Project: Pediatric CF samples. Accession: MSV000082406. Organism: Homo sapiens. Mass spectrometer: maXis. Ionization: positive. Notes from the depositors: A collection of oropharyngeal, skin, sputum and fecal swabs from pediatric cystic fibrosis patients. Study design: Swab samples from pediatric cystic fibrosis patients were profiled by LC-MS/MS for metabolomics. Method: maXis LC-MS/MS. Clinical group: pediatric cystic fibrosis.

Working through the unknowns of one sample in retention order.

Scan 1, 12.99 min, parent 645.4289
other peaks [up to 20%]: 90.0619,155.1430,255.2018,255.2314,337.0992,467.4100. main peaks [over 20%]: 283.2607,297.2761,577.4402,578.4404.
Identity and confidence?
Low-mass fragments fit 155.1430 C10H19O+. No formula scored well. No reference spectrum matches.

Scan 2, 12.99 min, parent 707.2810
other peaks [up to 20%]: 226.9512,233.1734 [C12H25O4+],283.2618,297.1698 [C16H25O5+],367.1389,379.2495,705.5755. main peaks [over 20%]: 361.2338 [C20H34NaO4+],365.1343 [C20H22NaO5+],366.1367.
Which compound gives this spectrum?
Tentative composition C40H44NaO10+. Estimated probability 0.60.

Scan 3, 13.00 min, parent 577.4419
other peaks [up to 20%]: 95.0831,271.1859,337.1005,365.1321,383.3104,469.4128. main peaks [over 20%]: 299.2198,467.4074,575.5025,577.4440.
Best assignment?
Tentative composition C33H62NaO6+.

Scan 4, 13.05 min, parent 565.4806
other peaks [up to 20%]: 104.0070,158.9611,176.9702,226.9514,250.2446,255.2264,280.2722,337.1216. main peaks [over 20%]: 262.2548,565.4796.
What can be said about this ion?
Tentative composition C33H66NaO5+. This ion alone may not settle the call.

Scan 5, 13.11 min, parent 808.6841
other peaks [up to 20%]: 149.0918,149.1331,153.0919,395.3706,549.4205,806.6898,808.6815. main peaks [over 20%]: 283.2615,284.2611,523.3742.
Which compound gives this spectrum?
Low-mass fragments fit 149.0918 C5H13N2O3+. No formula scored well. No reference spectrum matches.

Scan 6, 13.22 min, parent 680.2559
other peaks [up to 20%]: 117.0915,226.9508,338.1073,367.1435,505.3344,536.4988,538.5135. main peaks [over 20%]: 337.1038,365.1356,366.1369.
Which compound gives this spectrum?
Candidate ion formulas, none certain: C36H39N3NaO9+, score 0.11. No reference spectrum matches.

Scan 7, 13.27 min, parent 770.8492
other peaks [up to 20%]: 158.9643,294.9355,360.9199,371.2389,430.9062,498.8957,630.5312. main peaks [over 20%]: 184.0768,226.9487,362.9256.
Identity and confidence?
Probably not a sample metabolite as such: salt cluster ion, C11H7O18F6Na10+. A better scan would help confirm this. Estimated probability 0.88.

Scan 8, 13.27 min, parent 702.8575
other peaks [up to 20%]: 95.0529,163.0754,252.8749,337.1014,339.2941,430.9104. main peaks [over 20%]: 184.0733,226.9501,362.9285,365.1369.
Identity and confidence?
Probably not a sample metabolite as such: salt cluster ion, C7H14O21P2Na9+. A better scan would help confirm this. Estimated probability 0.80.

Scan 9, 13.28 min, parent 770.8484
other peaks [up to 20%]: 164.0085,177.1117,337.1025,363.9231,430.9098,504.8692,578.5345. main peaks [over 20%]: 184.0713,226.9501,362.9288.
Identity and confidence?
Probably not a sample metabolite as such: salt cluster ion, C11H7O18F6Na10+. A better scan would help confirm this. Estimated probability 0.88.

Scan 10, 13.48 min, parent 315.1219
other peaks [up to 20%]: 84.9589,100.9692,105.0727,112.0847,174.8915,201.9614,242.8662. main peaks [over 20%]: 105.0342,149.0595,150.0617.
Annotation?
Ion formula C18H19O5+; adduct and structure open.

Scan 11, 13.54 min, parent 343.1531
other peaks [up to 20%]: 92.0681,105.0623,106.0364,109.0633,226.8875,233.0213,290.8445,290.9649. main peaks [over 20%]: 105.0331 [C7H5O+],163.0767.
Which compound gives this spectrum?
Tentatively Di(propylene glycol) dibenzoate, CC(COCC(C)OC(=O)c1ccccc1)OC(=O)c1ccccc1 or a related isomer (C20H22O5, [M+H]+). Estimated probability 0.58.
Candidates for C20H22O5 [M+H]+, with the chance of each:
- Di(propylene glycol) dibenzoate, CC(COCC(C)OC(=O)c1ccccc1)OC(=O)c1ccccc1: 43%
- 2-(2-benzoyloxypropoxy)propyl benzoate, CC(COC(=O)c1ccccc1)OCC(C)OC(=O)c1ccccc1: 6%
- something else: 51%

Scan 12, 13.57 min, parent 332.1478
other peaks [up to 20%]: 84.9602,105.0671,106.0359,150.0625,156.9087,174.8975,226.8875,292.9185. main peaks [over 20%]: 105.0337 [C7H5O+ benzoyl],149.0592 [C9H9O2+].
Annotation?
Best structure, with high confidence: Diethylene glycol dibenzoate, O=C(OCCOCCOC(=O)c1ccccc1)c1ccccc1 (C18H18O5, [M+NH4]+). A better scan would help confirm this. Estimated probability 0.91.
Candidates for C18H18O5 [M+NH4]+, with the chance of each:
- Diethylene glycol dibenzoate, O=C(OCCOCCOC(=O)c1ccccc1)c1ccccc1: 91%
- something else: 9%

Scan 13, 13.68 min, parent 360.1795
other peaks [up to 20%]: 77.0327,91.0527,104.8905,106.0374,164.0783,219.8706,221.8810,290.8792. main peaks [over 20%]: 105.0332 [C7H5O+],163.0750 [C10H11O2+].
Identity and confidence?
Tentative composition C20H26NO5+. A better scan would help confirm this. Estimated probability 0.89.
